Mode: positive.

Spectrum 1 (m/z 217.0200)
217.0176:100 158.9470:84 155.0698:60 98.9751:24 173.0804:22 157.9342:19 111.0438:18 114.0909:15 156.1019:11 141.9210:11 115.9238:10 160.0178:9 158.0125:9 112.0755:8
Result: Unknown. Retention time: 80.9 min.

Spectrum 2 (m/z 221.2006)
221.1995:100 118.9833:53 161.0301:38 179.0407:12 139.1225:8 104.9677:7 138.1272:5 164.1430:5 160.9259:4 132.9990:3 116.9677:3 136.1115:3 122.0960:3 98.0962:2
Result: Fragments with one fitting formula: 164.1430 C11H18N+, 139.1225 C8H15N2+, 138.1272 C9H16N+, 136.1115 C9H14N+, 122.0960 C8H12N+. Retention time: 80.9 min.

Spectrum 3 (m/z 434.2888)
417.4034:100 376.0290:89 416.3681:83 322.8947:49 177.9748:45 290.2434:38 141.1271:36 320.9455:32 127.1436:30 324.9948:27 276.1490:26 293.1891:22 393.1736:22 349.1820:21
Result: Best ion formula, uncertain: C25H40NO5+. Much of the strong signal is not assigned to this ion. Retention time: 81.7 min.

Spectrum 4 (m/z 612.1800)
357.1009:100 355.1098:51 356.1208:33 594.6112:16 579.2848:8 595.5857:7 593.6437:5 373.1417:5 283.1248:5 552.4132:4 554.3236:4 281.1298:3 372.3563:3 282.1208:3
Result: Ranked ion formulas (unconfirmed): C29H30N3O12+ 0.12. Retention time: 82.2 min.

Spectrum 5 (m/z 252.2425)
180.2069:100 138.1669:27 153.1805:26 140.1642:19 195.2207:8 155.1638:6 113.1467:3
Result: The ion is C15H30N3+. A better scan would help confirm this. Much of the strong signal is not assigned to this ion. Retention time: 82.2 min.

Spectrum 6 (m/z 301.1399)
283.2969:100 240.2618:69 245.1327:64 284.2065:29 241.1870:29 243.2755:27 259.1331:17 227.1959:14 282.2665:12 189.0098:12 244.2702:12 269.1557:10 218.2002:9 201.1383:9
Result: No confident match or formula. Retention time: 82.5 min.

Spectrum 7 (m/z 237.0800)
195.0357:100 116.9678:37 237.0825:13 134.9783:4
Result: Probably not a sample metabolite as such: calcium adduct ion, CaC8H21O3S+. Retention time: 82.7 min.

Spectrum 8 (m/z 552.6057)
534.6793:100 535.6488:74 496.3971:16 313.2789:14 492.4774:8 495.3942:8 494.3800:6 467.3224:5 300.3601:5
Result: Reads as inorganic or metal-containing ion. Retention time: 82.8 min.

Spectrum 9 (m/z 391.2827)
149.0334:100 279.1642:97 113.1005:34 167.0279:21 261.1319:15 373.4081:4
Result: Best ion formula, uncertain: C24H39O4+. Much of the strong signal is not assigned to this ion. Retention time: 83.0 min.

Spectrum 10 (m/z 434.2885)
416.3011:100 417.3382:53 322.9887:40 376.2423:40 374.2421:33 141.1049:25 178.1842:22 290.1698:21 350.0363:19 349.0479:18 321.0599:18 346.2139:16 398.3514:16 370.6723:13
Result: Best ion formula, uncertain: C25H40NO5+. Much of the strong signal is not assigned to this ion. Retention time: 83.0 min.

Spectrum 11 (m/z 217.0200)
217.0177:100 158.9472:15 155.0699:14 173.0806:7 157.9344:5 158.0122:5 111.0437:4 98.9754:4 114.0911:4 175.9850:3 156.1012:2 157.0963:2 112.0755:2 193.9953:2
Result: Unassigned. Retention time: 83.1 min.

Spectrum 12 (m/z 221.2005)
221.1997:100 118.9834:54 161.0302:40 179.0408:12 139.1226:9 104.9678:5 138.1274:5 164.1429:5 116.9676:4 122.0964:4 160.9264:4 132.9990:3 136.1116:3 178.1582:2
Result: Best ion formula, uncertain: C14H25N2+. Another ion of the same compound would help confirm this. Retention time: 83.1 min.

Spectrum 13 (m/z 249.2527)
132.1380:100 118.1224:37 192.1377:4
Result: Fragments with one fitting formula: 132.1380 C7H18NO+, 118.1224 C6H16NO+. Retention time: 83.1 min.

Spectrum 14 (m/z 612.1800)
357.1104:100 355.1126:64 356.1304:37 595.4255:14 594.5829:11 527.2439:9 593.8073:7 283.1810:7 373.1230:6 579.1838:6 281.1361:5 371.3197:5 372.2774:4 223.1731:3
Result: Ranked ion formulas (unconfirmed): C29H30N3O12+ 0.12. Retention time: 83.4 min.

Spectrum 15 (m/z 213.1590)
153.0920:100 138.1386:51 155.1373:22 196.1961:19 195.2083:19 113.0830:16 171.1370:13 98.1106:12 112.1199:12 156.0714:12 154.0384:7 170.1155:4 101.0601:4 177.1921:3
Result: The ion is C11H21N2O2+. A better scan would help confirm this. Much of the strong signal is not assigned to this ion. Retention time: 83.7 min.

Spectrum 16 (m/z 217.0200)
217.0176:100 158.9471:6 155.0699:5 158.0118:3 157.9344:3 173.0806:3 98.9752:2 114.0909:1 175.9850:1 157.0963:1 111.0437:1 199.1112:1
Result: No confident match or formula. Retention time: 84.1 min.

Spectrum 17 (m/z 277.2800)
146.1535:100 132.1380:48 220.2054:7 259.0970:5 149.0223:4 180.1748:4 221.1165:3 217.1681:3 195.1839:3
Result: No annotation. Retention time: 84.2 min.

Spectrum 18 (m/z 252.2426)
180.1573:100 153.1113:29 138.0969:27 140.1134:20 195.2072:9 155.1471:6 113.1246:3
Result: The ion is C15H30N3+. A better scan would help confirm this. Much of the strong signal is not assigned to this ion. Retention time: 84.4 min.

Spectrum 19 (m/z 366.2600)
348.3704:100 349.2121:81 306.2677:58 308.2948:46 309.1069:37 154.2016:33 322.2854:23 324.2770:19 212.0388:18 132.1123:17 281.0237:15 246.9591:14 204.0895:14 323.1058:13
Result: Fragments with one fitting formula: 132.1123 C5H14N3O+. Retention time: 84.4 min.

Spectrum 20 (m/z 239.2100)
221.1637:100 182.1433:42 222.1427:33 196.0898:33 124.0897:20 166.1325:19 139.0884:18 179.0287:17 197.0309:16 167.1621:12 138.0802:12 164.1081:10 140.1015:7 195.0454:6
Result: Best ion formula, uncertain: C14H27N2O+. A better scan would help confirm this. Much of the strong signal is not assigned to this ion. Retention time: 84.5 min.

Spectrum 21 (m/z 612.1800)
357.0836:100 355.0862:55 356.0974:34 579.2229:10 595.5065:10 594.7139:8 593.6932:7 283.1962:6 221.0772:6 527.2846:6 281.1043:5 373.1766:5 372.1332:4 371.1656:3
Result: Ranked ion formulas (unconfirmed): C29H30N3O12+ 0.10. Retention time: 85.0 min.

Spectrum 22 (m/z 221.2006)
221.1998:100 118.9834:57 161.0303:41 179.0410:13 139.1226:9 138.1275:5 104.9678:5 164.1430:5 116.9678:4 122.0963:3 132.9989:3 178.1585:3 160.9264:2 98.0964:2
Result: Fragments with one fitting formula: 164.1430 C11H18N+, 139.1226 C8H15N2+, 138.1275 C9H16N+, 122.0963 C8H12N+. Retention time: 85.2 min.

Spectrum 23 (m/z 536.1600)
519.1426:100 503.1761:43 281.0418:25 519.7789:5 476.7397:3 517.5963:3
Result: Reads as siloxane background ion. A better scan would help confirm this. Retention time: 85.4 min.

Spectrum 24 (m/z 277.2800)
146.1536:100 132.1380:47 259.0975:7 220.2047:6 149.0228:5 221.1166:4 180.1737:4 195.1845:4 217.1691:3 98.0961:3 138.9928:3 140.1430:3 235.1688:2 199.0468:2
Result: No annotation. Retention time: 85.4 min.

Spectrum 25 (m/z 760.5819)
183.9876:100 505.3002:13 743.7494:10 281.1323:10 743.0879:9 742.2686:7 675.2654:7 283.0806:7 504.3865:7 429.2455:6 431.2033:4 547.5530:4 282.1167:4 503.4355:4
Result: The ion is C42H83NO8P+. Retention time: 85.8 min.

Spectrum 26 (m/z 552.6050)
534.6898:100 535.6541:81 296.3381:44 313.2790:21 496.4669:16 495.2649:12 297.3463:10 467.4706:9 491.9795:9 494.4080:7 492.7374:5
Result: Reads as inorganic or metal-containing ion. A better scan would help confirm this. Retention time: 86.1 min.

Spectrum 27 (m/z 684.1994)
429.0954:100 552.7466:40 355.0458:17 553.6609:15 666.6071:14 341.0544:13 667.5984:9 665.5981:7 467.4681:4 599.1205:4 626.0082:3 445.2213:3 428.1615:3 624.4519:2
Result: Reads as siloxane background ion. A better scan would help confirm this. Retention time: 86.1 min.

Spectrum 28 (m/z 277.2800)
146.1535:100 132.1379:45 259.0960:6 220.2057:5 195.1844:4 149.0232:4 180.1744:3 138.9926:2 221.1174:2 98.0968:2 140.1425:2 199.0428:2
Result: No confident match or formula. Retention time: 86.5 min.

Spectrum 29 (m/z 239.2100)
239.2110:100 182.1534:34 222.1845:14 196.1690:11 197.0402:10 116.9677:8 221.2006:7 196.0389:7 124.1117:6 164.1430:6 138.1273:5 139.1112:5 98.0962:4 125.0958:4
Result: Likely formula C14H26N2O ([M+H]+, ion C14H27N2O+). Retention time: 86.7 min.
Peak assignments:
  239.2110 C14H27N2O+ precursor
  222.1845 C14H24NO+ loss of NH3
  221.2006 C14H25N2+ loss of H2O
  196.1690 C12H22NO+ loss of C2H5N
  182.1534 C11H20NO+ loss of C3H7N
  164.1430 C11H18N+ loss of C3H9NO
  139.1112 C9H15O+
  138.1273 C9H16N+
  125.0958 C8H13O+
  124.1117 C8H14N+
  98.0962 C6H12N+

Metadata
Organism or sample type: Homo sapiens
MS platform: LTQ Orbitrap Velos
Study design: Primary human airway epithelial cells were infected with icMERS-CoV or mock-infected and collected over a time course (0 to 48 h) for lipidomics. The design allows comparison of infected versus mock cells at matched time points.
Method: lipidomics, positive mode, LTQ Orbitrap Velos, HSS T3 column
Treatment: mock infection
Time: 48 h
Extract: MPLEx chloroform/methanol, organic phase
Material: primary human airway epithelial cells
Data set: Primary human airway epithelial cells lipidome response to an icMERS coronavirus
